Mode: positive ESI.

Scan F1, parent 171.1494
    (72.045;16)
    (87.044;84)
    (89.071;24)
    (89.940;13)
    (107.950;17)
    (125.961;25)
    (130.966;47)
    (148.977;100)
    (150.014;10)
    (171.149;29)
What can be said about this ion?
Ion formula probably C9H19N2O+. Much of the strong signal is not assigned to this ion. Eluted at 292 s.

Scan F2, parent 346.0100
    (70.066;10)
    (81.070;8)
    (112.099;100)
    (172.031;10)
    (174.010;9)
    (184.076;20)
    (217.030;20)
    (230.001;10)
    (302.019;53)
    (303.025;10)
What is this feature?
Reads as metal adduct ion. Confidence 0.58. Eluted at 292 s.

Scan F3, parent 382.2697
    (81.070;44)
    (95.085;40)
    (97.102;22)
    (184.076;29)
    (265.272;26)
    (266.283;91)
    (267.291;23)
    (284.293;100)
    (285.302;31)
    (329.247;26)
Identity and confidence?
A weak lead: SPBP 18:0;O2, C18H40NO5P, [M+H]+. Confidence 0.63. Eluted at 294 s.
Peak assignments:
  81.070 C6H9+
  95.085 C7H11+
  97.102 C7H13+
  284.293 C18H38NO+ (loss of H3PO4)

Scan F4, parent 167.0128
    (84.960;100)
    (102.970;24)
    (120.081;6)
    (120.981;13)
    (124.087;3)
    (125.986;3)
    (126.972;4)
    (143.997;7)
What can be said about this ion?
Reads as inorganic or metal-containing ion. Confidence 0.80. Eluted at 294 s.

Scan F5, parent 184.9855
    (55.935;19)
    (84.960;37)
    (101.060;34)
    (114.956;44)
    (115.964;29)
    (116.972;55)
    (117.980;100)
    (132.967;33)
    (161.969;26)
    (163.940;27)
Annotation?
Reads as inorganic or metal-containing ion. Confidence 0.80. Eluted at 294 s.

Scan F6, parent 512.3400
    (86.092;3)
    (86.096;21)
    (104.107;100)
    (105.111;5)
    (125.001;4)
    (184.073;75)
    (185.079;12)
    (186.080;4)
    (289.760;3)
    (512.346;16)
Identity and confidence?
Fragments with one fitting formula: 104.107 C5H14NO+, 86.096 C5H12N+. Eluted at 295 s.

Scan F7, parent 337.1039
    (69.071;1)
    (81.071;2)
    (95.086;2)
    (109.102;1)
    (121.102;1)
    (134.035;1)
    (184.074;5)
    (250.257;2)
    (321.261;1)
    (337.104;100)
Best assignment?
Fragments with one fitting formula: 121.102 C9H13+, 95.086 C7H11+, 81.071 C6H9+, 69.071 C5H9+. Eluted at 296 s.

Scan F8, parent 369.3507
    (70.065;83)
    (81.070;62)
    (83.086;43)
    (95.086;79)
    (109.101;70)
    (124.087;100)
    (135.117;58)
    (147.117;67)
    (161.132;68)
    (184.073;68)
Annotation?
Fragments with one fitting formula: 161.132 C12H17+, 147.117 C11H15+, 135.117 C10H15+, 109.101 C8H13+, 95.086 C7H11+, 83.086 C6H11+, 81.070 C6H9+, 70.065 C4H8N+. Eluted at 296 s.

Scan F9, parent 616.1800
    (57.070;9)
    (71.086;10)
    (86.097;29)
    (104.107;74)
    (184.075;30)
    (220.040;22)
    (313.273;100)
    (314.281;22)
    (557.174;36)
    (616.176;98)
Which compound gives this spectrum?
Fragments with one fitting formula: 104.107 C5H14NO+, 86.097 C5H12N+, 71.086 C5H11+, 57.070 C4H9+. Eluted at 298 s.

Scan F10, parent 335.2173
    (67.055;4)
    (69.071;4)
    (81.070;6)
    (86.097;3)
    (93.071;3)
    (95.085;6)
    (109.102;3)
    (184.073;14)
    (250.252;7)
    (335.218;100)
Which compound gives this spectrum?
Fragments with one fitting formula: 95.085 C7H11+, 93.071 C7H9+, 86.097 C5H12N+, 81.070 C6H9+, 69.071 C5H9+, 67.055 C5H7+. Eluted at 300 s.

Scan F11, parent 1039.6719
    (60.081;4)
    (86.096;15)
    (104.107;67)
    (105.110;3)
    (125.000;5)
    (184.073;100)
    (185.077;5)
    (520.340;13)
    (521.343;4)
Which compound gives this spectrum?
Ion formula probably C52H101N2O14P2+. Likely class: Glycerophospholipids. Confidence 0.80. Eluted at 300 s.
Peak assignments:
  86.096 C5H12N+
  104.107 C5H14NO+
  125.000 C2H6O4P+
  184.073 C5H15NO4P+

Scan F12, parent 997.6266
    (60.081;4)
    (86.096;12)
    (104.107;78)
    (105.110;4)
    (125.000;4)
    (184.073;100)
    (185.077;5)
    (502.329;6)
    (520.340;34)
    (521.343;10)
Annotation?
Fragments with one fitting formula: 104.107 C5H14NO+, 86.096 C5H12N+. Eluted at 300 s.

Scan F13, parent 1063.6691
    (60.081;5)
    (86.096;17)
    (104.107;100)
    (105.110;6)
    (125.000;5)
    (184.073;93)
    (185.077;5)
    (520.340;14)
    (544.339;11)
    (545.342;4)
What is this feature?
Fragments with one fitting formula: 104.107 C5H14NO+, 86.096 C5H12N+. Eluted at 301 s.

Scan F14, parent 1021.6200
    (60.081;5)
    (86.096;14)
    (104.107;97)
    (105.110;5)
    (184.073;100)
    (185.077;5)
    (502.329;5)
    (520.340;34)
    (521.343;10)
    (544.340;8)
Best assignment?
Fragments with one fitting formula: 104.107 C5H14NO+, 86.096 C5H12N+. Eluted at 302 s.

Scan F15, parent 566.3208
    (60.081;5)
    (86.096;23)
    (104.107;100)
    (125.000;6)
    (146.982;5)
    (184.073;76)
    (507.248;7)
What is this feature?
Ion C28H50NNaO7P+, likely [M+Na]+ of C28H50NO7P; structure open. Likely class: Glycerophospholipids. Confidence 0.97. Eluted at 302 s.
Peak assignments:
  60.081 C3H10N+
  86.096 C5H12N+
  104.107 C5H14NO+
  146.982 C2H5NaO4P+
  507.248 C25H41NaO7P+ (loss of C3H9N)

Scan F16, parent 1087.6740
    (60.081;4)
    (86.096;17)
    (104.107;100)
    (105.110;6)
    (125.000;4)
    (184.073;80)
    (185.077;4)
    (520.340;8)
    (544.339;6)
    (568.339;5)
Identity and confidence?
Ion formula probably C56H101N2O14P2+. Confidence 0.59. Eluted at 302 s.
Peak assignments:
  60.081 C3H10N+
  86.096 C5H12N+
  104.107 C5H14NO+
  125.000 C2H6O4P+
  184.073 C5H15NO4P+

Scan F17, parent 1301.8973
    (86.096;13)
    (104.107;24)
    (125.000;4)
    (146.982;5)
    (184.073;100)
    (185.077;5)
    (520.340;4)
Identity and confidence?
Fragments with one fitting formula: 104.107 C5H14NO+, 86.096 C5H12N+. Eluted at 303 s.

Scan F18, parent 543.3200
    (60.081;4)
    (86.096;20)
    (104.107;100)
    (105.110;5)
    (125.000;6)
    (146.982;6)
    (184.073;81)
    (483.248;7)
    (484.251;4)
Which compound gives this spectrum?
Ion formula probably C27H48N2O7P+. This ion alone may not settle the call. Confidence 0.55. Eluted at 304 s.
Peak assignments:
  86.096 C5H12N+
  104.107 C5H14NO+
  125.000 C2H6O4P+
  184.073 C5H15NO4P+
  483.248 C25H40O7P+ (loss of C2H8N2)

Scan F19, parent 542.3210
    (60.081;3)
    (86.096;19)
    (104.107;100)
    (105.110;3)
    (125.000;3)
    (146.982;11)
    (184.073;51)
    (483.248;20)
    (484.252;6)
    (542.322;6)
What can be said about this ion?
Probably LPC 20:5, C28H48NO7P, as [M+H]+. Confidence 0.78. Eluted at 305 s.
Peak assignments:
  86.096 C5H12N+
  104.107 C5H14NO+
  184.073 C5H15NO4P+
  483.248 C25H40O7P+ (loss of C3H9N)
  542.322 precursor

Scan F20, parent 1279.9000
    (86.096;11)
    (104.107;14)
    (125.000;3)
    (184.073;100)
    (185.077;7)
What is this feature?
Fragments with one fitting formula: 104.107 C5H14NO+, 86.096 C5H12N+. Eluted at 308 s.

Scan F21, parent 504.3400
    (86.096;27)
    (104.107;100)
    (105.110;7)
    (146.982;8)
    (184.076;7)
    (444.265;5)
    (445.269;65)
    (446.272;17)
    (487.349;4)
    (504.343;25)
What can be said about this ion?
A weak lead: LPC O-16:0, C24H52NO6P, [M+Na]+. Confidence 0.57. Eluted at 312 s.
Peak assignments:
  86.096 C5H12N+
  104.107 C5H14NO+
  146.982 C2H5NaO4P+
  445.269 C21H43NaO6P+ (loss of C3H9N)
  504.343 precursor

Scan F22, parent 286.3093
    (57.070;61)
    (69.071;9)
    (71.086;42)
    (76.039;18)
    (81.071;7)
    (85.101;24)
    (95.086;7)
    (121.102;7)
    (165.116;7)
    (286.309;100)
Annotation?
Ion C18H40NO+, likely [M+H]+ of C18H39NO; structure open. Confidence 0.90. Eluted at 313 s.
Peak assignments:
  57.070 C4H9+
  69.071 C5H9+
  71.086 C5H11+
  81.071 C6H9+
  85.101 C6H13+
  95.086 C7H11+
  286.309 precursor

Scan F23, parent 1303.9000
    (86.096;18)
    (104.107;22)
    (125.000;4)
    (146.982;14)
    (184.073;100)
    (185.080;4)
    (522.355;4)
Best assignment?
Fragments with one fitting formula: 104.107 C5H14NO+, 86.096 C5H12N+. Eluted at 313 s.

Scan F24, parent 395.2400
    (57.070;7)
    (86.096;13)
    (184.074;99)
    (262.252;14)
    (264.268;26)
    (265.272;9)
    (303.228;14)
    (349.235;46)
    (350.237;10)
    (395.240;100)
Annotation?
Losses from the precursor: CH2O2 to 349.235. Fragments with one fitting formula: 86.096 C5H12N+, 57.070 C4H9+. Eluted at 315 s.

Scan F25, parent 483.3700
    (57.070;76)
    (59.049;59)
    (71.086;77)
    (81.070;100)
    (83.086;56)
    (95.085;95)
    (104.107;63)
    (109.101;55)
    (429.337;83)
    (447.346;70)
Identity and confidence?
Losses from the precursor: 3 H2O to 429.337. Fragments with one fitting formula: 109.101 C8H13+, 104.107 C5H14NO+, 95.085 C7H11+, 83.086 C6H11+, 81.070 C6H9+, 71.086 C5H11+, 59.049 C3H7O+, 57.070 C4H9+. Eluted at 325 s.

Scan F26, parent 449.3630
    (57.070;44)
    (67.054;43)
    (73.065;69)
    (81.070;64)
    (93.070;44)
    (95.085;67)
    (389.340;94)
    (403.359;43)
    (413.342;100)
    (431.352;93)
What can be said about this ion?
Losses from the precursor: H2O to 431.352, 2 H2O to 413.342, CH2O2 to 403.359, C2H4O2 to 389.340. Fragments with one fitting formula: 95.085 C7H11+, 93.070 C7H9+, 81.070 C6H9+, 67.054 C5H7+, 57.070 C4H9+. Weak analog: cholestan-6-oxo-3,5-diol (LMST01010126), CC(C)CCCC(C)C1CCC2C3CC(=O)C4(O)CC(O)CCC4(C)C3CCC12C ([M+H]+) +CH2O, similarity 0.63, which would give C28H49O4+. Eluted at 326 s.

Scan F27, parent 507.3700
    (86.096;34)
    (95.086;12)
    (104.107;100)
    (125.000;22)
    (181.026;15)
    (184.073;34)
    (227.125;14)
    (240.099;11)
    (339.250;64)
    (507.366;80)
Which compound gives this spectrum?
Fragments with one fitting formula: 104.107 C5H14NO+, 95.086 C7H11+, 86.096 C5H12N+. Eluted at 327 s.

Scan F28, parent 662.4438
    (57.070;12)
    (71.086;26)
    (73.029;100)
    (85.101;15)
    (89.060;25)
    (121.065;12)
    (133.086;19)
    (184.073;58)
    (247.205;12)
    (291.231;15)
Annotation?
Fragments with one fitting formula: 89.060 C4H9O2+, 85.101 C6H13+, 73.029 C3H5O2+, 71.086 C5H11+, 57.070 C4H9+. Eluted at 328 s.

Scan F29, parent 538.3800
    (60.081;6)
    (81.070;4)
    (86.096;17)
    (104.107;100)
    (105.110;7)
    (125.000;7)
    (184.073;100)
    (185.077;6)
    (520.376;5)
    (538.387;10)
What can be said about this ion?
A weak lead: LPC 19:1, C27H54NO7P, [M+H]+. What was isolated is the M+2 isotope of that ion. Confidence 0.64. Eluted at 328 s.

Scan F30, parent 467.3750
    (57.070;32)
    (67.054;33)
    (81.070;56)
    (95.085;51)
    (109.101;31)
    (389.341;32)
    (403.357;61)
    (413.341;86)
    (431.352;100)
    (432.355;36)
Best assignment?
Ion formula C28H51O5+; adduct and structure open. This scan alone may not settle the call. Confidence 0.96. Eluted at 332 s.
Peak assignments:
  57.070 C4H9+
  67.054 C5H7+
  81.070 C6H9+
  95.085 C7H11+
  109.101 C8H13+
  389.341 C26H45O2+ (loss of C2H6O3)
  403.357 C27H47O2+ (loss of CH2O2 + H2O)
  413.341 C28H45O2+ (loss of 3 H2O)
  431.352 C28H47O3+ (loss of 2 H2O)

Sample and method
Organism or sample type: Homo sapiens
Acquired on: Q Exactive
Preparation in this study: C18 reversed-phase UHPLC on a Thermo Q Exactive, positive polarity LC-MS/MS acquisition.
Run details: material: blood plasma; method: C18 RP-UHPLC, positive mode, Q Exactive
Study: ONR HumanStudy
Repository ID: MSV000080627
